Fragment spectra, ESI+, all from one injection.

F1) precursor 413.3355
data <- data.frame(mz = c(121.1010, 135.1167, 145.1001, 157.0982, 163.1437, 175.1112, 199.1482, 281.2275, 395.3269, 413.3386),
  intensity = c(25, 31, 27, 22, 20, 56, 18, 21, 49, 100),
  annotation = c("C9H13+", "C10H15+", "C11H13+", NA, NA, "C12H15O+", "C15H19+", "C21H29+", "C28H43O+ (H2O lost)", "C28H45O2+ precursor"))
Interpretation: Tentative composition C28H45O2+. This scan alone may not settle the call. Elutes at 7.8 min.
Candidates for C28H44O2 [M+H]+, with the chance of each: 1alpha-hydroxyvitamin D2, C=C1C(=CC=C2CCCC3(C)C2CCC3C(C)C=CC(C)C(C)C)CC(O)CC1O: 0.26; CC(=O)OC1CCC2(C)C(=CCC3C2CCC2(C)C(C(C)CC=C(C)C)CCC32)C1: 0.05; CC(C)C(=O)C1CC1C(C)C1CCC2C3CC=C4CC(O)CCC4(C)C3CCC12C: 0.05; not listed: 0.64

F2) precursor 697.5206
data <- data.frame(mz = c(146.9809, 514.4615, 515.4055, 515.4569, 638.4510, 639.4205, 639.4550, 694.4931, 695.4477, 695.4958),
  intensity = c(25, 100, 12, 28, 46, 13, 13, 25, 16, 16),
  annotation = c(NA, NA, NA, NA, "C34H66NNaO6P+ (C3H9N lost)", NA, NA, NA, NA, NA))
Interpretation: Tentative composition C37H75N2NaO6P+. Elutes at 8.0 min.

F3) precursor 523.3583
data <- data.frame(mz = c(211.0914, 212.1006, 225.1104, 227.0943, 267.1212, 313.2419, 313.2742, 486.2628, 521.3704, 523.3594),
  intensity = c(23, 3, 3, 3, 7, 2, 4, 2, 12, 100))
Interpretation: The ion is C28H52NaO7+. This scan alone may not settle the call. Elutes at 8.1 min.

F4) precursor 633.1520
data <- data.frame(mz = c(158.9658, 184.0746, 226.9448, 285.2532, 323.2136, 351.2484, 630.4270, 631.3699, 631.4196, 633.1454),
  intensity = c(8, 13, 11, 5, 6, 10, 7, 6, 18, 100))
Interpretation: Reads as siloxane background ion. This scan alone may not settle the call. Elutes at 8.1 min.

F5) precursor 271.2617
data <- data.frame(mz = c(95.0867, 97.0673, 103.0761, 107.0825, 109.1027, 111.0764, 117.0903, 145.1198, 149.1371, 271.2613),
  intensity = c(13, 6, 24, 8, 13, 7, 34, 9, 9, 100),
  annotation = c("C7H11+", NA, "C5H11O2+", NA, "C8H13+", NA, "C6H13O2+", NA, NA, "C17H35O2+ precursor"))
Interpretation: [M+H]+ of C17H34O2; probably Methyl hexadecanoate, CCCCCCCCCCCCCCCC(=O)OC or a near isomer. Likely class: Fatty Acyls. This scan alone may not settle the call. Elutes at 8.3 min.
Candidates for C17H34O2 [M+H]+, with the chance of each: Methyl hexadecanoate, CCCCCCCCCCCCCCCC(=O)OC: 0.35; not listed: 0.65

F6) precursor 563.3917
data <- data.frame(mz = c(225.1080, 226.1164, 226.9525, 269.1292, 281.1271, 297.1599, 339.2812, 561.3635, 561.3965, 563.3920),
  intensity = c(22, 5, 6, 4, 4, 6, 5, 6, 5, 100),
  annotation = c("C10H18NaO4+", NA, NA, NA, NA, NA, NA, NA, NA, "C31H56NaO7+ precursor"))
Interpretation: Ion C31H56NaO7+, likely [M+Na]+ of C31H56O7; structure open. This scan alone may not settle the call. Elutes at 8.3 min.

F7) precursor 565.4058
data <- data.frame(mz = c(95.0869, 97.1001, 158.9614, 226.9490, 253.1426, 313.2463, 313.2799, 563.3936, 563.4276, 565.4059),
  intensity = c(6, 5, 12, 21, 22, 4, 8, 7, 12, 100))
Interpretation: By mass alone: 97.1001 C7H13+, 95.0869 C7H11+. Elutes at 8.5 min.

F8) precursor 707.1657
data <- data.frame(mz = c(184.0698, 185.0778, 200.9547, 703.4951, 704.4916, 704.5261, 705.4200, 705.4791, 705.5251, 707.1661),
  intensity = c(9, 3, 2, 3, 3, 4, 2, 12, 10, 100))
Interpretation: Reads as siloxane background ion. This scan alone may not settle the call. Elutes at 8.6 min.

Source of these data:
Source given for the study: animalia
MS platform: maXis
Preparation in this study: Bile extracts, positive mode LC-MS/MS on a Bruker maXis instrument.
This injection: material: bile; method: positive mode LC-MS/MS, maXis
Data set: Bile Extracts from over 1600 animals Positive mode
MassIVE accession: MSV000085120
